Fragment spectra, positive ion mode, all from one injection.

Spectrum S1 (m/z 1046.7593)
86.0972:1%
124.9995:1% = C2H6O4P+
184.0722:18% = C9H12O4+•
184.8555:1%
184.9597:1%
185.1672:1%
550.3273:1%
718.5145:1%
736.5268:1%
859.6623:1%
946.7310:3%
983.6555:1%
1042.7286:4%
1043.4186:12%
1044.8606:1%
1046.7565:100% = C64H105NO8P+ precursor
Result: Ion C64H105NO8P+, likely [M+H]+ of C64H104NO8P; structure open. Eluted at 494 s.

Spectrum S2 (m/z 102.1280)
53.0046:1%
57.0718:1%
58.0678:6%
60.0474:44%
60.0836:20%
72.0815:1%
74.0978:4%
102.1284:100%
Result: Tentative composition C6H16N+. Eluted at 580 s.

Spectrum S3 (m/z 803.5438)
149.0235:1%
301.1396:26% = C16H22NaO4+
383.3313:9% = C27H43O+
411.9582:1%
413.2677:100%
440.2869:2%
440.3191:1%
691.4203:9% = C40H60NaO8+ (C8H16 lost)
691.4887:1%
691.6832:2%
743.4688:1%
803.5482:20% = C48H76NaO8+ precursor
Result: Tentative composition C48H76NaO8+. Class: Steroids and steroid derivatives. Eluted at 536 s.

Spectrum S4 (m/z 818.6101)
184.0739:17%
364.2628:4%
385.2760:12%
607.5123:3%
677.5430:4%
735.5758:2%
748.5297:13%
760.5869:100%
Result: Tentative composition C48H85NO7P+. Much of the strong signal is not assigned to this ion. Eluted at 392 s.

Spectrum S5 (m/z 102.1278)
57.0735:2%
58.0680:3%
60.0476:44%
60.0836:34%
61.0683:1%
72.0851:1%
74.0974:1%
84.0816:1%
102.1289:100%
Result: Tentative composition C6H16N+. Eluted at 448 s.

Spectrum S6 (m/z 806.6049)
184.0728:20% = C5H15NO4P+
313.2738:26% = C19H37O3+
337.2691:4%
365.3069:26% = C23H41O3+
387.2914:11% = C25H39O3+
392.2928:30% = C20H43NO4P+
415.3232:36%
420.3273:9% = C29H42NO+
538.3331:4%
551.5032:68% = C35H67O4+
573.4800:2%
586.5425:14%
607.5670:47% = C39H75O4+ (C8H10NO3P lost)
615.5720:10% = C41H75O3+ (C6H10NO4P lost)
665.5901:19% = C45H77O3+ (C2H8NO4P lost)
697.4761:3%
748.5905:57%
756.5849:100%
Result: Ion formula C47H85NO7P+; adduct and structure open. Class: Glycerophospholipids. Eluted at 467 s.

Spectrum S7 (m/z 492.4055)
60.0798:9%
88.1109:3%
102.1280:86% = C6H16N+
149.0289:5%
149.0625:3%
363.1783:2%
419.2259:2%
475.2916:4%
478.2713:2%
478.2975:9%
478.3916:100% = C29H52NO4+ (CH2 lost)
478.4534:2%
478.4874:5%
478.5136:3%
492.4110:4% = C30H54NO4+ precursor
Result: Ion formula C30H54NO4+; adduct and structure open. A better scan would help confirm this. Eluted at 484 s.

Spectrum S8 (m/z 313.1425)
57.0726:7%
59.0599:6%
65.0374:2%
91.0542:72% = C7H7+
149.0228:100% = C8H5O3+ (C11H16O lost)
149.0517:2%
205.0790:5%
205.0914:40%
313.1385:16%
Result: [M+H]+ of C19H20O4; probably Benzyl butyl phthalate, CCCCOC(=O)c1ccccc1C(=O)OCc1ccccc1 or a near isomer. Class: Benzene and substituted derivatives. Eluted at 456 s.
Structure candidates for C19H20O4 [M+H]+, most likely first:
- Benzyl butyl phthalate, CCCCOC(=O)c1ccccc1C(=O)OCc1ccccc1 0.45
- not listed 0.55

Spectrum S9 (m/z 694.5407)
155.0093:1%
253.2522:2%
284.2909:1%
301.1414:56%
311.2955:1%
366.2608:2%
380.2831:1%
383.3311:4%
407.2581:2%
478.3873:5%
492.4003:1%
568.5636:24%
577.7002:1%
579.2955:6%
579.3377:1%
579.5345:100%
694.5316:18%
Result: Ion formula C37H77NO8P+; adduct and structure open. Eluted at 514 s.

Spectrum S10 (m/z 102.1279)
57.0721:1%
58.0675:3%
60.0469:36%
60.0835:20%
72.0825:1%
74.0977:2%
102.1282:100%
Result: Tentative composition C6H16N+. Eluted at 510 s.

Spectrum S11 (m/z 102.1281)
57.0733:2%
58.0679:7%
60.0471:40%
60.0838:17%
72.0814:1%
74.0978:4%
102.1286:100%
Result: Tentative composition C6H16N+. Eluted at 595 s.

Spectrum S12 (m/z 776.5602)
184.0735:25% = C5H15NO4P+
185.0763:6%
186.0769:2%
341.3080:9%
364.2618:8%
385.2740:4%
387.2869:3%
390.2771:2%
392.2950:2%
413.3060:18% = C27H41O3+
627.5364:100% = C41H71O4+ (C4H8NO3P lost)
629.5466:5%
630.5474:4%
631.5477:20% = C44H71O2+ (CH8NO5P lost)
635.5394:11% = C43H71O3+ (C2H8NO4P lost)
718.5776:4%
768.5646:4%
772.5875:41%
Result: Tentative composition C45H79NO7P+. Class: Glycerophospholipids. Eluted at 416 s.

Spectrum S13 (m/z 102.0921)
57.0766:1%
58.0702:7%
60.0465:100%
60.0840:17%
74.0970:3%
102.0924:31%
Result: Tentative composition C5H12NO+. Much of the strong signal is not assigned to this ion. Eluted at 983 s.

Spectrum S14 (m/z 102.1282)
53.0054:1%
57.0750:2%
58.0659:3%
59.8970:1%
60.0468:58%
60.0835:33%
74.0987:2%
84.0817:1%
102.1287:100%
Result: Tentative composition C6H16N+. Eluted at 435 s.

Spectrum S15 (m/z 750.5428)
184.0734:65% = C5H15NO4P+
185.0756:11%
186.0772:4%
203.1781:3%
269.2271:3%
361.2744:79% = C23H37O3+
364.2591:9%
387.2899:18% = C25H39O3+
390.2773:53%
484.2861:7%
548.5398:4% = C36H70NO2+
577.5193:30% = C37H69O4+ (C6H8NO3P lost)
604.5372:8%
609.5244:46% = C41H69O3+ (C2H8NO4P lost)
710.5934:13%
718.5670:22%
728.5775:10%
745.6240:100%
Result: Ion formula C43H77NO7P+; adduct and structure open. Class: Glycerophospholipids. Eluted at 406 s.

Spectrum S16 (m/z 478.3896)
88.1134:60%
149.0231:100% = C8H5O3+
167.0315:9%
209.0767:2%
279.1599:11% = C16H23O4+ (C13H29N lost)
301.1437:18%
391.2835:48% = C24H39O4+ (C5H13N lost)
449.2704:1%
449.3413:31%
449.3756:2%
478.3902:15% = C29H52NO4+ precursor
Result: Tentative composition C29H52NO4+. The call may need more than this one scan. Eluted at 452 s.

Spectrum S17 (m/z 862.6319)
184.0737:16% = C5H15NO4P+
629.5518:100% = C41H73O4+
762.5998:3%
770.5739:44% = C43H81NO8P+ (C7H8 lost)
862.6328:83% = C50H89NO8P+ precursor
Result: Ion C50H89NO8P+, likely [M+H]+ of C50H88NO8P; structure open. Eluted at 425 s.

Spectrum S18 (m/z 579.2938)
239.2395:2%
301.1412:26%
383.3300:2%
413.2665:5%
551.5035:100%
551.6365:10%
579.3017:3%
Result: Tentative composition C32H44NaO8+. Much of the strong signal is not assigned to this ion. Eluted at 469 s.

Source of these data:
Species: Mus musculus
Time: 1 year old
Material: retinal tissue
Genotype: wild type
Data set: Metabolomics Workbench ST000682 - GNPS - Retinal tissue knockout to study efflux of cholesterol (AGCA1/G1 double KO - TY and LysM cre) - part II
